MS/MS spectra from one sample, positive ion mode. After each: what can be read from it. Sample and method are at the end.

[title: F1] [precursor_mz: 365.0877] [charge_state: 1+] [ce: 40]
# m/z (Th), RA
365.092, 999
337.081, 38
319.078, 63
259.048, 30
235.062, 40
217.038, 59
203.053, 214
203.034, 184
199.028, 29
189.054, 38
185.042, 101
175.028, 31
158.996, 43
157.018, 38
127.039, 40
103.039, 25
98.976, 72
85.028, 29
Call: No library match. No confident formula. By mass alone: 127.039 C6H7O3+, 103.039 C4H7O3+, 85.028 C4H5O2+. The spectrum may be mixed. Eluted at 5.1 min.

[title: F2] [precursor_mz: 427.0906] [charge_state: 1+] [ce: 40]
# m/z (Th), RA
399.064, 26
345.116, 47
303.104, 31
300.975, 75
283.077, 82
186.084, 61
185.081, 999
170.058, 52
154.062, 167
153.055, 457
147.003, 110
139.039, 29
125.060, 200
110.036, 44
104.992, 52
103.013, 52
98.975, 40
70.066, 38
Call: Ion formula probably C15H23O12S+. The spectrum may be mixed. Eluted at 5.1 min.
Chance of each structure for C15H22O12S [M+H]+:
- 9% COc1cc(OC2OC(COS(=O)(=O)O)C(O)C(O)C2O)cc(OC)c1OC
- 3% COc1cc(OC2OC(CO)C(OS(=O)(=O)O)C(O)C2O)cc(OC)c1OC (in silico)
- 88% something else
Peaks:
- m/z 98.975 H3O4S+
- m/z 125.060 C7H9O2+
- m/z 153.055 C8H9O3+
- m/z 154.062 C8H10O3+•
- m/z 185.081 C9H13O4+

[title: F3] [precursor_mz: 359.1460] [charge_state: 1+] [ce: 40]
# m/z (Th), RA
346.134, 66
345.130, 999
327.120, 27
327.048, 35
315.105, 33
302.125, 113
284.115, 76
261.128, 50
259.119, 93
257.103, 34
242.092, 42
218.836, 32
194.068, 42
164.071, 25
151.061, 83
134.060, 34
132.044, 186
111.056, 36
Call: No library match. Tentative formulas, best first: C16H27N2O3S2+, score 0.14. The spectrum may be mixed. Eluted at 5.1 min.

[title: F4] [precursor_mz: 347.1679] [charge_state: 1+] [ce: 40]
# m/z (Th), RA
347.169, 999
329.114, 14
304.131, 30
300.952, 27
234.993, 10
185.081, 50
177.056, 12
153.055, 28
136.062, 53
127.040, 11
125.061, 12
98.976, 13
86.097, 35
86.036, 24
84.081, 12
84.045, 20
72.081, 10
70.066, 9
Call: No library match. No confident formula. By mass alone: 153.055 C8H9O3+, 127.040 C6H7O3+, 125.061 C7H9O2+, 86.097 C5H12N+, 84.081 C5H10N+, 84.045 C4H6NO+, 72.081 C4H10N+, 70.066 C4H8N+. Eluted at 5.1 min.

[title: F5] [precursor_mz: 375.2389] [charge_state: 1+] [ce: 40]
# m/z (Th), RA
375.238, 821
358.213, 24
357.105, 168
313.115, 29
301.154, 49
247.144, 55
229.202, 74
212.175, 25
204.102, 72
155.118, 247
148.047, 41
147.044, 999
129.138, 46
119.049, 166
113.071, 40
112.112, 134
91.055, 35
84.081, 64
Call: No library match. Tentative formulas, best first: C20H31N4O3+, score 0.91. The first would be C20H30N4O3 as [M+H]+. If C20H31N4O3+: assigned ions: 301.154 C17H21N2O3+, 247.144 C14H19N2O2+, 229.202 C11H25N4O+, 204.102 C12H14NO2+, 155.118 C8H15N2O+, 147.044 C9H7O2+, 129.138 C7H17N2+, 119.049 C8H7O+, 113.071 C5H9N2O+, 112.112 C7H14N+, 84.081 C5H10N+. The spectrum may be mixed. Eluted at 5.1 min.

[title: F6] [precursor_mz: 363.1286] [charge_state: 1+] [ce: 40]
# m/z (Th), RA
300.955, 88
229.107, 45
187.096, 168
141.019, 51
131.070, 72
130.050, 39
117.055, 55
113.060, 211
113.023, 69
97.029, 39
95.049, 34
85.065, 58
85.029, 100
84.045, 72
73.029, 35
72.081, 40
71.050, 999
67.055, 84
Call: Ion formula probably C15H23O10+. Eluted at 5.1 min.
Peaks:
- m/z 67.055 C5H7+
- m/z 71.050 C4H7O+
- m/z 85.029 C4H5O2+
- m/z 85.065 C5H9O+
- m/z 113.023 C5H5O3+
- m/z 113.060 C6H9O2+
- m/z 117.055 C5H9O3+
- m/z 131.070 C6H11O3+
- m/z 141.019 C6H5O4+
- m/z 187.096 C9H15O4+
- m/z 229.107 C11H17O5+

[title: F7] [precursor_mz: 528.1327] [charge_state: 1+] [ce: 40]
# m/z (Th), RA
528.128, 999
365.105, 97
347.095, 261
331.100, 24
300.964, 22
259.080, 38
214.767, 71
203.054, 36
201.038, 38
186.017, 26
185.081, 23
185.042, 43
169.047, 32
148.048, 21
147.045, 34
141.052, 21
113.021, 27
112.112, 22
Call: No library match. No confident formula. By mass alone: 112.112 C7H14N+. Eluted at 5.1 min.

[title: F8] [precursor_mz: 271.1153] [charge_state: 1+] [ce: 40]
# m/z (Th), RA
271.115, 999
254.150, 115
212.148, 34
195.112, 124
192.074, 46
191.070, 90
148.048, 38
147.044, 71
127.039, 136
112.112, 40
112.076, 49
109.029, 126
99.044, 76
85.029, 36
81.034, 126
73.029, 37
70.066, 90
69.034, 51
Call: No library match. No confident formula. By mass alone: 112.112 C7H14N+, 112.076 C6H10NO+, 99.044 C5H7O2+, 85.029 C4H5O2+, 81.034 C5H5O+, 73.029 C3H5O2+, 70.066 C4H8N+, 69.034 C4H5O+. Eluted at 5.1 min.

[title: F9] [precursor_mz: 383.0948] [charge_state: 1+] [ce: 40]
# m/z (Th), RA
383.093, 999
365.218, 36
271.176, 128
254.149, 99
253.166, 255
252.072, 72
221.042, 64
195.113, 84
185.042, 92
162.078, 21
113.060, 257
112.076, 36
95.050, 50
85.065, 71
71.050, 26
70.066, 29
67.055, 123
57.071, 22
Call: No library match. No confident formula. Mass differences fit C6H10O5 to 221.042. By mass alone: 113.060 C6H9O2+, 112.076 C6H10NO+, 95.050 C6H7O+, 85.065 C5H9O+, 71.050 C4H7O+, 70.066 C4H8N+, 67.055 C5H7+, 57.071 C4H9+. Eluted at 5.1 min.

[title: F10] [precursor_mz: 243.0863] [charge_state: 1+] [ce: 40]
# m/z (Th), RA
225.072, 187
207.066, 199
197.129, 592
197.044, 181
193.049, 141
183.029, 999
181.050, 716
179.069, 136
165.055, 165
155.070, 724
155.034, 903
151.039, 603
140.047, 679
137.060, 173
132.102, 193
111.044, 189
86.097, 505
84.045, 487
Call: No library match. No confident formula. By mass alone: 111.044 C6H7O2+, 84.045 C4H6NO+. The spectrum may be mixed. Eluted at 5.1 min.

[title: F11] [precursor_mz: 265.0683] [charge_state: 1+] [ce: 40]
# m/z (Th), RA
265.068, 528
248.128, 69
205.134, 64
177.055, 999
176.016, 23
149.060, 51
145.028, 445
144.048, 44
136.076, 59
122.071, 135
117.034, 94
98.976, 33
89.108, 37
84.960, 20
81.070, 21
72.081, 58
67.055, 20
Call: Ion formula probably C11H14NaO6+. Possibly formed in the source. The spectrum may be mixed. Eluted at 5.1 min.
Peaks:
- m/z 117.034 C8H5O+
- m/z 145.028 C9H5O2+
- m/z 149.060 C9H9O2+
- m/z 177.055 C10H9O3+ loss of CH5NaO3
- m/z 265.068 C11H14NaO6+ (precursor)

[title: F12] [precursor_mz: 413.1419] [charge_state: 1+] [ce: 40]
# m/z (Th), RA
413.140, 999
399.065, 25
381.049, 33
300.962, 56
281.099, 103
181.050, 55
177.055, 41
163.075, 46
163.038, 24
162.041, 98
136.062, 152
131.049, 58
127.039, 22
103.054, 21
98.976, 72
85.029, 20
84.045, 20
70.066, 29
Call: [M+H]+ of C15H20N6O8; best candidate, uncertain: N6-Threonylcarbamoyladenosine, CC(O)C(NC(=O)Nc1ncnc2c1ncn2C1OC(CO)C(O)C1O)C(=O)O. Class: Purine nucleosides. Eluted at 5.1 min.
Chance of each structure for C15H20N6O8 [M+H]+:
- 56% N6-Threonylcarbamoyladenosine, CC(O)C(NC(=O)Nc1ncnc2c1ncn2C1OC(CO)C(O)C1O)C(=O)O
- 5% CC(O)C(NC(=O)Nc1ncnc2c1ncn2C1(CO)OCC(O)C1O)C(=O)O
- 4% CC(O)C(NC(=O)Nc1ncnc2c1ncn2C1(O)COC(CO)C1O)C(=O)O
- 4% CC(O)C(N)C(=O)OC(=O)Nc1ncnc2c1ncn2C1OC(CO)C(O)C1O
- 31% something else
Peaks:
- m/z 70.066 C4H8N+
- m/z 84.045 C4H6NO+
- m/z 85.029 C4H5O2+
- m/z 103.054 C8H7+
- m/z 127.039 C6H7O3+
- m/z 131.049 C9H7O+
- m/z 162.041 C6H4N5O+
- m/z 163.038 C7H5N3O2+•
- m/z 163.075 C10H11O2+
- m/z 177.055 C10H9O3+
- m/z 181.050 C9H9O4+
- m/z 281.099 C9H17N2O8+
- m/z 413.140 C15H21N6O8+ (precursor)

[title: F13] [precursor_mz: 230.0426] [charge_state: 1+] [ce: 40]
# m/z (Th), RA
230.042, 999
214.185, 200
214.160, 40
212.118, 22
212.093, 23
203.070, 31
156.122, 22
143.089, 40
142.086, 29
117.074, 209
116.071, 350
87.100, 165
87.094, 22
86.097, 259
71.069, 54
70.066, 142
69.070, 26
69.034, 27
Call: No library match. No confident formula. By mass alone: 116.071 C5H10NO2+, 70.066 C4H8N+, 69.034 C4H5O+. Eluted at 5.1 min.

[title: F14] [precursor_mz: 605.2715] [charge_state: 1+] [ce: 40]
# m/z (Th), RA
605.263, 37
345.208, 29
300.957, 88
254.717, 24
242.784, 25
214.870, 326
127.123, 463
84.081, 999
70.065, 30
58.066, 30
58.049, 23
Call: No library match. No confident formula. By mass alone: 127.123 C7H15N2+, 84.081 C5H10N+. Eluted at 5.1 min.

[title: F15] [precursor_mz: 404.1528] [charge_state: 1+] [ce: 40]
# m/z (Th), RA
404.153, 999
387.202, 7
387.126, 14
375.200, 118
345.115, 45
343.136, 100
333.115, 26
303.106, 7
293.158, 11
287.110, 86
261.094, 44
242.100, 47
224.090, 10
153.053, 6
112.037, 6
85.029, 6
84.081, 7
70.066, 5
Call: The ion is C15H27NNaO10+. Eluted at 5.1 min.
Peaks:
- m/z 70.066 C4H8N+
- m/z 84.081 C5H10N+
- m/z 85.029 C4H5O2+
- m/z 112.037 C3H7NNaO2+
- m/z 153.053 C6H10NaO3+
- m/z 224.090 C9H15NNaO4+
- m/z 242.100 C9H17NNaO5+
- m/z 261.094 C9H18NaO7+
- m/z 287.110 C11H20NaO7+
- m/z 303.106 C11H20NaO8+
- m/z 333.115 C12H22NaO9+ loss of C3H5NO
- m/z 343.136 C14H24NaO8+ loss of CH3NO2
- m/z 345.115 C13H22NaO9+ loss of C2H5NO
- m/z 387.126 C15H24NaO10+ loss of NH3
- m/z 404.153 C15H27NNaO10+ (precursor)

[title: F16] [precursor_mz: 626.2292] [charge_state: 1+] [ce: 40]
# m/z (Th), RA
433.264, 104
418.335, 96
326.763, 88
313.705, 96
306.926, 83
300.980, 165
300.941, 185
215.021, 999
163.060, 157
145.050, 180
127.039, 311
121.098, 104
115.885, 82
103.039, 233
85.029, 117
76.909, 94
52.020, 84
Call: Ion formula probably C25H40NO17+. Eluted at 5.1 min.
Peaks:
- m/z 85.029 C4H5O2+
- m/z 103.039 C4H7O3+
- m/z 127.039 C6H7O3+
- m/z 145.050 C6H9O4+
- m/z 163.060 C6H11O5+

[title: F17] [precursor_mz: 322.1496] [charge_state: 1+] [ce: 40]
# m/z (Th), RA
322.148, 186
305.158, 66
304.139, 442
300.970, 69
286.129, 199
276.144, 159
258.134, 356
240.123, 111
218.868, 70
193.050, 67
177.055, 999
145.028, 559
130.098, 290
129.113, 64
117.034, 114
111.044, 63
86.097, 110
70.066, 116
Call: C13H24NO8+; most likely C13H23NO8 as [M+H]+. No structure assigned. Eluted at 5.1 min.
Peaks:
- m/z 70.066 C4H8N+
- m/z 86.097 C5H12N+
- m/z 111.044 C6H7O2+
- m/z 117.034 C8H5O+
- m/z 145.028 C9H5O2+
- m/z 177.055 C10H9O3+
- m/z 193.050 C10H9O4+
- m/z 240.123 C12H18NO4+ loss of CH6O4
- m/z 258.134 C12H20NO5+ loss of CH2O2 + H2O
- m/z 276.144 C12H22NO6+ loss of CH2O2
- m/z 286.129 C13H20NO6+ loss of 2 H2O
- m/z 304.139 C13H22NO7+ loss of H2O
- m/z 322.148 C13H24NO8+ (precursor)

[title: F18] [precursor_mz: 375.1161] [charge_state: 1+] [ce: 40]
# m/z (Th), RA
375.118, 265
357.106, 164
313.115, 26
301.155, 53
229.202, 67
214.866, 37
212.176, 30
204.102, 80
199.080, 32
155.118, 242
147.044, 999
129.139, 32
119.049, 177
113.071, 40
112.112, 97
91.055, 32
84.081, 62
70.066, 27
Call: Ion formula probably C16H20N2NaO7+. The spectrum may be mixed. Eluted at 5.1 min.
Peaks:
- m/z 84.081 C5H10N+
- m/z 112.112 C7H14N+
- m/z 113.071 C5H9N2O+
- m/z 119.049 C8H7O+
- m/z 147.044 C9H7O2+
- m/z 155.118 C8H15N2O+
- m/z 204.102 C12H14NO2+
- m/z 357.106 C16H18N2NaO6+ loss of H2O
- m/z 375.118 C16H20N2NaO7+ (precursor)

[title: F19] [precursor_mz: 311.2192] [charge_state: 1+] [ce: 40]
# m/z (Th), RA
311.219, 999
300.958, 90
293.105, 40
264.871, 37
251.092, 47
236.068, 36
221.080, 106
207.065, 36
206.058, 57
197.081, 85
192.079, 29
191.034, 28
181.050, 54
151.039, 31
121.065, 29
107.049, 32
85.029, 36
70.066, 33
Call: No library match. No confident formula. By mass alone: 85.029 C4H5O2+, 70.066 C4H8N+. Eluted at 5.1 min.

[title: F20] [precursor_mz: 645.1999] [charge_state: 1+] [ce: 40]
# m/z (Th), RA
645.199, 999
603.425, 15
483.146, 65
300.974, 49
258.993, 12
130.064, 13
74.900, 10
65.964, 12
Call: Ion formula probably C26H38NaO17+. A better scan would help confirm this. Eluted at 5.1 min.

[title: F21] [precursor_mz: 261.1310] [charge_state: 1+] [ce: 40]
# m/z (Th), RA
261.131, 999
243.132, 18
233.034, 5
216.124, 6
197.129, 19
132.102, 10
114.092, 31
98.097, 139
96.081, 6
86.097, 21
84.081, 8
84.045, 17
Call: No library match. No confident formula. By mass alone: 114.092 C6H12NO+, 98.097 C6H12N+, 86.097 C5H12N+, 84.081 C5H10N+, 84.045 C4H6NO+. Eluted at 5.1 min.

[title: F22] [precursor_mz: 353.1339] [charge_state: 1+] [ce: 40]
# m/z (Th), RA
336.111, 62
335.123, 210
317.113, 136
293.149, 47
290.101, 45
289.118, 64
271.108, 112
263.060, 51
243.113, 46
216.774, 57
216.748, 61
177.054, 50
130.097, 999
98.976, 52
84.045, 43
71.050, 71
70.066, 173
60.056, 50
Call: Ion formula probably C16H21N2O7+. This ion alone may not settle the call. The spectrum may be mixed. Eluted at 5.1 min.

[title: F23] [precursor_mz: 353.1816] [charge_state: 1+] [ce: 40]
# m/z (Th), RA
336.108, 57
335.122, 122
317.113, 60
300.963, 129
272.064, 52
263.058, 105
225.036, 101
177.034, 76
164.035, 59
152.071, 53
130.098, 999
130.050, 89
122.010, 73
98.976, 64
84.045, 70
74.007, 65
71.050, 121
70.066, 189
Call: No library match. Tentative formulas, best first: C16H25N4O5+, score 0.22. By mass alone: 130.098 C5H12N3O+, 130.050 C5H8NO3+, 84.045 C4H6NO+, 71.050 C4H7O+, 70.066 C4H8N+. The spectrum may be mixed. Eluted at 5.1 min.

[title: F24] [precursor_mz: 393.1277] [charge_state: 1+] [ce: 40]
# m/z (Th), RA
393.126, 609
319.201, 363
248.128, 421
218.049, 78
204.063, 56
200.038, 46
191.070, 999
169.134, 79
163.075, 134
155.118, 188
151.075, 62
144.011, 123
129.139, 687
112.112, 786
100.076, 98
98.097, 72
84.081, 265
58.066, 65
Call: Ion formula probably C16H22N2NaO8+. This ion alone may not settle the call. The spectrum may be mixed. Eluted at 5.1 min.
Peaks:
- m/z 58.066 C3H8N+
- m/z 84.081 C5H10N+
- m/z 98.097 C6H12N+
- m/z 100.076 C5H10NO+
- m/z 112.112 C7H14N+
- m/z 129.139 C7H17N2+
- m/z 151.075 C9H11O2+
- m/z 155.118 C8H15N2O+
- m/z 163.075 C10H11O2+
- m/z 169.134 C9H17N2O+
- m/z 191.070 C11H11O3+
- m/z 204.063 C9H11NNaO3+
- m/z 248.128 C14H18NO3+
- m/z 393.126 C16H22N2NaO8+ (precursor)

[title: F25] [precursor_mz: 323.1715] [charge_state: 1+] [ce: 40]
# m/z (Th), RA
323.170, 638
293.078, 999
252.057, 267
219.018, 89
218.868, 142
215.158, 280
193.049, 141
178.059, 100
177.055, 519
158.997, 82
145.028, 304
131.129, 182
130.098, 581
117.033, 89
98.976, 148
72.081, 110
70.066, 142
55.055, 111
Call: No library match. No confident formula. By mass alone: 131.129 C5H15N4+, 130.098 C5H12N3O+, 72.081 C4H10N+, 70.066 C4H8N+, 55.055 C4H7+. Eluted at 5.1 min.

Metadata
Organism: Triticum aestivum
Instrument: Thermo Q Exactive HF-X Orbitrap
Sample: method: positive polarity, C18; extract: 80% methanol; material: grain; strain: Zhengmai 7698; cultivar: ZM7698; sample source: wheat grains
Project: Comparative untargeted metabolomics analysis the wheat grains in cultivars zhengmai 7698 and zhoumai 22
